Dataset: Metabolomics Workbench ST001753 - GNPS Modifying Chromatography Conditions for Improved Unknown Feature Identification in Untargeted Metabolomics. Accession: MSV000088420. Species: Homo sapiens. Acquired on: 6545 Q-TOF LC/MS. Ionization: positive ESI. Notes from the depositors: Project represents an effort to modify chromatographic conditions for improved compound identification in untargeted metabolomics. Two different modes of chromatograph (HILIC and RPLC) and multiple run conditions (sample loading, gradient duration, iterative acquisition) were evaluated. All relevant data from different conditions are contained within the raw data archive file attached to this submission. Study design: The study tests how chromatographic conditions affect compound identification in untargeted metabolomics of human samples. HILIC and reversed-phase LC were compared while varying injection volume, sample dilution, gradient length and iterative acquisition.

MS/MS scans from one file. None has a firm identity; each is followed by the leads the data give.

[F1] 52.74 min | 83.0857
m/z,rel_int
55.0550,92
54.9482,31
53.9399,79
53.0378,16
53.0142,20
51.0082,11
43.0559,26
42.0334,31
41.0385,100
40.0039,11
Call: Composition C6H11+; not identified further.

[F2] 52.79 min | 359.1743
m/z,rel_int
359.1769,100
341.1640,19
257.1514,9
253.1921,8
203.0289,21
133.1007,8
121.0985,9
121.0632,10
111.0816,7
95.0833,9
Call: Neutral losses: H2O to 341.1640. Low-mass fragments fit 133.1007 C10H13+. No confident formula. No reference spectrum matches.

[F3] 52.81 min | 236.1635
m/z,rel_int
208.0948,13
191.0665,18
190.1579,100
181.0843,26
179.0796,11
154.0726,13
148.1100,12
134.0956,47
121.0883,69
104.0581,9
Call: Ion C14H22NO2+, likely [M+H]+ of C14H21NO2; structure open. Class: Carboxylic acids and derivatives. Confidence 0.86.
Assigned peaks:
- 190.1579 = C13H20N+ (loss of CH2O2)
- 134.0956 = C9H12N+
- 121.0883 = C8H11N+•
Possible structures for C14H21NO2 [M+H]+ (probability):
- 2-(4-ethylanilino)-4-methylpentanoic acid, CCc1ccc(NC(CC(C)C)C(=O)O)cc1: 0.05
- 2-(3,4-dimethylanilino)-4-methylpentanoic acid, Cc1ccc(NC(CC(C)C)C(=O)O)cc1C: 0.03
- 2-(3,5-dimethylanilino)-4-methylpentanoic acid, Cc1cc(C)cc(NC(CC(C)C)C(=O)O)c1: 0.03
- none of these: 0.89

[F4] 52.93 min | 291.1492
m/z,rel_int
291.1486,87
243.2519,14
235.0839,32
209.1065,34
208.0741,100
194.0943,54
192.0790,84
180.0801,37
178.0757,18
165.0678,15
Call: Ion formula probably C19H19N2O+. Confidence 0.59.
Assigned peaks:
- 291.1486 = precursor
- 209.1065 = C14H13N2+ (loss of C5H6O)
- 208.0741 = C14H10NO+ (loss of C5H9N)
- 192.0790 = C14H10N+ (loss of C5H9NO)
- 180.0801 = C13H10N+

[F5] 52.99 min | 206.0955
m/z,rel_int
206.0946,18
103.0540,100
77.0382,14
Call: Ion formula probably C15H12N+. Confidence 0.85.
Assigned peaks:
- 206.0946 = precursor
- 103.0540 = C8H7+
- 77.0382 = C6H5+

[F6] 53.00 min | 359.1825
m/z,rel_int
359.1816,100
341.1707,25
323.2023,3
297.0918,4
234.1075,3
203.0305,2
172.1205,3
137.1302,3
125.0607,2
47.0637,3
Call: Ion formula probably C19H28NaO5+. Confidence 0.80.
Assigned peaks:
- 359.1816 = precursor
- 341.1707 = C19H26NaO4+ (loss of H2O)
- 203.0305 = C9H8NaO4+
- 125.0607 = C7H9O2+

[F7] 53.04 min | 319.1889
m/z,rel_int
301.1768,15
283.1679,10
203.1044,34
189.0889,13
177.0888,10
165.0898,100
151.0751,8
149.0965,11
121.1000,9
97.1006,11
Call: Ion C19H27O4+, likely [M+H]+ of C19H26O4; structure open. Confidence 0.82.
Assigned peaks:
- 301.1768 = C19H25O3+ (loss of H2O)
- 283.1679 = C19H23O2+ (loss of 2 H2O)
- 165.0898 = C10H13O2+
- 151.0751 = C9H11O2+
- 149.0965 = C10H13O+
- 121.1000 = C9H13+
- 97.1006 = C7H13+
Possible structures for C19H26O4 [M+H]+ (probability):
- Cc1c(C)c2c(c(C)c1O)C=CC(C)(CCCC(C)C(=O)O)O2 (in silico): 0.12
- none of these: 0.88

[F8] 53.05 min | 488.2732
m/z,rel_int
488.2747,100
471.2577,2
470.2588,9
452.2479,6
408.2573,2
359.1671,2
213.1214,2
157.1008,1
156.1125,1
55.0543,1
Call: Low-mass fragments fit 157.1008 C12H13+, 55.0543 C4H7+. No confident formula. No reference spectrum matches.

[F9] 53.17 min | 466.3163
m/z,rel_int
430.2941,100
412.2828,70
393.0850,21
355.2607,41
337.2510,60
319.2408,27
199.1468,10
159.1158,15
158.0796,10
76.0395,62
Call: [M+H]+ of C26H43NO6; best candidate, uncertain: glycohyocholic acid, CC(CCC(=O)NCC(=O)O)C1CCC2C3C(O)C(O)C4CC(O)CCC4(C)C3CCC12C. Class: Steroids and steroid derivatives. Confidence 0.67.
Assigned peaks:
- 430.2941 = C26H40NO4+ (loss of 2 H2O)
- 412.2828 = C26H38NO3+ (loss of 3 H2O)
- 355.2607 = C24H35O2+
- 337.2510 = C24H33O+
- 319.2408 = C24H31+
- 199.1468 = C15H19+
- 159.1158 = C12H15+
- 158.0796 = C7H12NO3+
- 76.0395 = C2H6NO2+
Possible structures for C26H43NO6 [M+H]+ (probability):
- glycohyocholic acid, CC(CCC(=O)NCC(=O)O)C1CCC2C3C(O)C(O)C4CC(O)CCC4(C)C3CCC12C: 0.67
- none of these: 0.33

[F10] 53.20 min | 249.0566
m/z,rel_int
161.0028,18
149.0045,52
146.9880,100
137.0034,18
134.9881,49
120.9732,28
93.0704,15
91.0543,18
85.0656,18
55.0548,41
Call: Low-mass fragments fit 93.0704 C7H9+, 91.0543 C7H7+, 85.0656 C5H9O+. Possible markers: 91.0543 (benzyl or tropylium). No confident formula. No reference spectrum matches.

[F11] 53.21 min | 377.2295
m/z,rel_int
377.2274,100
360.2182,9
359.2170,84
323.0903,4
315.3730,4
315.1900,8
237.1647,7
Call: Ion formula probably C20H34NaO5+. Confidence 0.84.
Assigned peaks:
- 377.2274 = precursor
- 359.2170 = C20H32NaO4+ (loss of H2O)
- 315.1900 = C18H28NaO3+ (loss of C2H6O2)
- 237.1647 = C18H21+

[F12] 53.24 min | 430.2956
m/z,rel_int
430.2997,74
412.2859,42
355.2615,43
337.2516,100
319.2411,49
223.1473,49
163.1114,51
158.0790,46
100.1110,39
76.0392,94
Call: Neutral losses: H2O to 412.2859, C2H5NO2 to 355.2615. Low-mass fragments fit 100.1110 C6H14N+, 76.0392 C2H6NO2+. No confident formula. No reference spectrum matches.

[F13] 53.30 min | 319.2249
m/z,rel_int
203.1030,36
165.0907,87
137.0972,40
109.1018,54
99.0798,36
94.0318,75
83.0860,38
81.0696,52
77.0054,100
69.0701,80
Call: Low-mass fragments fit 109.1018 C8H13+, 83.0860 C6H11+, 81.0696 C6H9+, 69.0701 C5H9+. No confident formula. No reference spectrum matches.

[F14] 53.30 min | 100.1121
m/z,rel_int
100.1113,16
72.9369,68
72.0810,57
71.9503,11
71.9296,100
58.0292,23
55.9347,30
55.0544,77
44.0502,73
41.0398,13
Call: Ion C6H14N+, likely [M+H]+ of C6H13N; structure open.

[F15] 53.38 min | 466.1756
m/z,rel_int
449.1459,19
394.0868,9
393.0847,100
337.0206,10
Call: Neutral losses: NH3 to 449.1459. Formula candidates: C23H33ClN3OS2+ 0.08. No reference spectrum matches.

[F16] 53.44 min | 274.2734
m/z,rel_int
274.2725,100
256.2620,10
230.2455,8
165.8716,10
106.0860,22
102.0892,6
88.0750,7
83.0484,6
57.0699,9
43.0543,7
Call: Tentatively Lauryldiethanolamine, CCCCCCCCCCCCN(CCO)CCO or a related isomer (C16H35NO2, [M+H]+). Class: Organonitrogen compounds. Confidence 0.56.
Assigned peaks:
- 274.2725 = precursor
- 256.2620 = C16H34NO+ (loss of H2O)
- 106.0860 = C4H12NO2+
- 88.0750 = C4H10NO+
- 83.0484 = C5H7O+
- 57.0699 = C4H9+
- 43.0543 = C3H7+
Possible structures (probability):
- Lauryldiethanolamine, CCCCCCCCCCCCN(CCO)CCO as [M+H]+: 0.56
- Palmitic acid, CCCCCCCCCCCCCCCC(=O)O as [M+NH4]+: 0.06
- Methyl pentadecanoate, CCCCCCCCCCCCCCC(=O)OC as [M+NH4]+: 0.04
- none of these: 0.34

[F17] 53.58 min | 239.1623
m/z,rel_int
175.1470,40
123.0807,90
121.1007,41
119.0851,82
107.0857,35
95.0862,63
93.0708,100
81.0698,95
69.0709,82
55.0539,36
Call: Ion formula probably C14H23O3+. This ion alone may not settle the call. Confidence 0.66.
Assigned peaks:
- 175.1470 = C13H19+ (loss of CH2O2 + H2O)
- 123.0807 = C8H11O+
- 121.1007 = C9H13+
- 119.0851 = C9H11+
- 107.0857 = C8H11+
- 95.0862 = C7H11+
- 93.0708 = C7H9+
- 81.0698 = C6H9+
- 69.0709 = C5H9+
- 55.0539 = C4H7+

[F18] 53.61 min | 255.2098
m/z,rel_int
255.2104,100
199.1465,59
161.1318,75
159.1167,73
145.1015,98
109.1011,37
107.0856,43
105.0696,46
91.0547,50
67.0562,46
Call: Ion formula probably C19H27+. Confidence 0.66.
Assigned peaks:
- 255.2104 = precursor
- 199.1465 = C15H19+ (loss of C4H8)
- 161.1318 = C12H17+ (loss of C7H10)
- 159.1167 = C12H15+ (loss of C7H12)
- 145.1015 = C11H13+
- 109.1011 = C8H13+
- 107.0856 = C8H11+
- 105.0696 = C8H9+
- 91.0547 = C7H7+

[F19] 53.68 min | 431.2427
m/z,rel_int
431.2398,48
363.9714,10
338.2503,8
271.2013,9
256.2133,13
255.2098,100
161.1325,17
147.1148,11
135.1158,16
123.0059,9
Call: Ion formula probably C25H35O6+. Confidence 0.83.
Assigned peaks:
- 431.2398 = precursor
- 255.2098 = C19H27+
- 161.1325 = C12H17+
- 135.1158 = C10H15+

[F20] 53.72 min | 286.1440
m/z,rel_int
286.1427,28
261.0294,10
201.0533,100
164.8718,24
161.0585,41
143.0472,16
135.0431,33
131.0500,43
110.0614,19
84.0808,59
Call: Tentatively Piperine, O=C(C=CC=Cc1ccc2c(c1)OCO2)N1CCCCC1 or a related isomer (C17H19NO3, [M+H]+). Class: Benzodioxoles. Confidence 0.56.
Assigned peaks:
- 286.1427 = precursor
- 201.0533 = C12H9O3+ (loss of C5H11N)
- 161.0585 = C10H9O2+
- 135.0431 = C8H7O2+
- 131.0500 = C9H7O+
- 84.0808 = C5H10N+
Possible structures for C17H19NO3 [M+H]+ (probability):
- Piperine, O=C(C=CC=Cc1ccc2c(c1)OCO2)N1CCCCC1: 0.26
- O=C(C=CC=Cc1ccc2c(c1)COO2)N1CCCCC1: 0.04
- CC1CCCN1C(=O)C=CC=Cc1ccc2c(c1)OCO2: 0.04
- none of these: 0.66

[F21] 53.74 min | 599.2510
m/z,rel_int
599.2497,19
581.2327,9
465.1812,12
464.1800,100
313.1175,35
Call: Ion formula probably C33H35N4O7+. This spectrum alone may not be enough to confirm it. Confidence 0.54.
Assigned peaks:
- 599.2497 = precursor
- 464.1800 = C25H26N3O6+
- 313.1175 = C17H17N2O4+

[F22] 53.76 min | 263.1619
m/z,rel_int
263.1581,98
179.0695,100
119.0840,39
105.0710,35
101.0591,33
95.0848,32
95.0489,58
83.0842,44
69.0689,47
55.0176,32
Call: Low-mass fragments fit 83.0842 C6H11+, 69.0689 C5H9+, 55.0176 C3H3O+. No confident formula. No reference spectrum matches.

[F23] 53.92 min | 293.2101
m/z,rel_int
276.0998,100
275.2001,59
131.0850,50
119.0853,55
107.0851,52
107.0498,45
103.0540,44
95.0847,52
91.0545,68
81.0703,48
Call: Composition C18H29O3+; not identified further. Confidence 0.99.
Assigned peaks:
- 275.2001 = C18H27O2+ (loss of H2O)
- 131.0850 = C10H11+
- 119.0853 = C9H11+
- 107.0851 = C8H11+
- 107.0498 = C7H7O+
- 103.0540 = C8H7+
- 95.0847 = C7H11+
- 91.0545 = C7H7+
- 81.0703 = C6H9+

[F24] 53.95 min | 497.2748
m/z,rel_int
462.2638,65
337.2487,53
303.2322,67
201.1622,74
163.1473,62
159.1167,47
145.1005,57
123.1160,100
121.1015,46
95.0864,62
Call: Ion formula probably C26H41O9+. Confidence 0.80.
Assigned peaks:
- 462.2638 = C26H38O7+•
- 303.2322 = C20H31O2+
- 201.1622 = C15H21+
- 163.1473 = C12H19+
- 159.1167 = C12H15+
- 145.1005 = C11H13+
- 123.1160 = C9H15+
- 121.1015 = C9H13+
- 95.0864 = C7H11+

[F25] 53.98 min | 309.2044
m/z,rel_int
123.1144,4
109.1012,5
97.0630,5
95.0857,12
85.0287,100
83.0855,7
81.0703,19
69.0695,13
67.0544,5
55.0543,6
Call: Ion formula probably C18H29O4+. Confidence 0.53.
Assigned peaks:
- 109.1012 = C8H13+
- 95.0857 = C7H11+
- 85.0287 = C4H5O2+
- 83.0855 = C6H11+
- 81.0703 = C6H9+
- 69.0695 = C5H9+
- 67.0544 = C5H7+
- 55.0543 = C4H7+
Possible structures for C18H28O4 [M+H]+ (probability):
- 4-hydroxy-6-(4-methyl-2-oxododecyl)pyran-2-one, CCCCCCCCC(C)CC(=O)Cc1cc(O)cc(=O)o1: 0.13
- none of these: 0.87

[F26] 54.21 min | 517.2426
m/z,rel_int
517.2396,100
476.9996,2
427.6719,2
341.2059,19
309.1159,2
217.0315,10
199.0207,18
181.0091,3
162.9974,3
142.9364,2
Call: Ion formula probably C26H38NaO9+. Confidence 0.69.
Assigned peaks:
- 517.2396 = precursor
- 341.2059 = C20H30NaO3+
- 217.0315 = C6H10NaO7+
- 199.0207 = C6H8NaO6+
- 181.0091 = C6H6NaO5+

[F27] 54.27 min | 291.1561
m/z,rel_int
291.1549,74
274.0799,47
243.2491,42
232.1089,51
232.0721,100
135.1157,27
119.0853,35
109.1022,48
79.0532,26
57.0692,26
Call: Ion formula probably C15H24NaO4+.

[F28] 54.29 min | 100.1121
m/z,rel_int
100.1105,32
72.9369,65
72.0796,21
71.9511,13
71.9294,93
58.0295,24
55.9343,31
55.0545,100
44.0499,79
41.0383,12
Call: Ion C6H14N+, likely [M+H]+ of C6H13N; structure open.

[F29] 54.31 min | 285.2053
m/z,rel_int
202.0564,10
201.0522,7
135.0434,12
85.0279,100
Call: Low-mass fragments fit 85.0279 C4H5O2+. Formula candidates: C16H29O4+ 0.46. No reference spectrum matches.

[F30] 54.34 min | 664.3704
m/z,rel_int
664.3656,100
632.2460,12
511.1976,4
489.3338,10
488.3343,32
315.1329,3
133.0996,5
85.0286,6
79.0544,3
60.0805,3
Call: Neutral losses: C6H8O6 to 488.3343. Low-mass fragments fit 85.0286 C4H5O2+, 79.0544 C6H7+, 60.0805 C3H10N+. Possible markers: 85.0286 (the acylcarnitine marker). No confident formula. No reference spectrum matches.

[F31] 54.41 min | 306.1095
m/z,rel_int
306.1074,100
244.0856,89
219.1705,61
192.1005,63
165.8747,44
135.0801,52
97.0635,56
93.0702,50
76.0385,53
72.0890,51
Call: Low-mass fragments fit 93.0702 C7H9+, 76.0385 C2H6NO2+. No confident formula. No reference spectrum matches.

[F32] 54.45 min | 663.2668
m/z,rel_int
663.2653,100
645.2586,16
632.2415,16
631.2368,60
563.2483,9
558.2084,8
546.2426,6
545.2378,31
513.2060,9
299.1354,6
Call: Neutral losses: H2O to 645.2586, CH4O to 631.2368. Formula candidates: C34H39N4O10+ 0.15. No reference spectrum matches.

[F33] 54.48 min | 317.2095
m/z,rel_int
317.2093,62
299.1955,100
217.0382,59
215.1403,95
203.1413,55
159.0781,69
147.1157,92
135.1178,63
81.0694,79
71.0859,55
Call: Ion formula probably C20H29O3+. Confidence 0.84.
Assigned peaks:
- 317.2093 = precursor
- 203.1413 = C14H19O+
- 147.1157 = C11H15+
- 135.1178 = C10H15+
- 81.0694 = C6H9+
- 71.0859 = C5H11+
Possible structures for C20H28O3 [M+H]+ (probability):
- Gestronol, CC(=O)C1(O)CCC2C3CCC4=CC(=O)CCC4C3CCC21C: 0.34
- 5,6-epoxyretinoate, CC(C=CC12OC1(C)CCCC2(C)C)=CC=CC(C)=CC(=O)O: 0.06
- none of these: 0.60

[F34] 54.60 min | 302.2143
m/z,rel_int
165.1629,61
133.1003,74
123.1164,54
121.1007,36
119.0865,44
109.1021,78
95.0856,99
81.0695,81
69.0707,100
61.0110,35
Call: Ion formula probably C16H32NO2S+. This scan alone may not settle the call. Confidence 0.79.
Assigned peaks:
- 165.1629 = C12H21+
- 133.1003 = C10H13+
- 123.1164 = C9H15+
- 121.1007 = C9H13+
- 119.0865 = C9H11+
- 109.1021 = C8H13+
- 95.0856 = C7H11+
- 81.0695 = C6H9+
- 69.0707 = C5H9+
- 61.0110 = C2H5S+
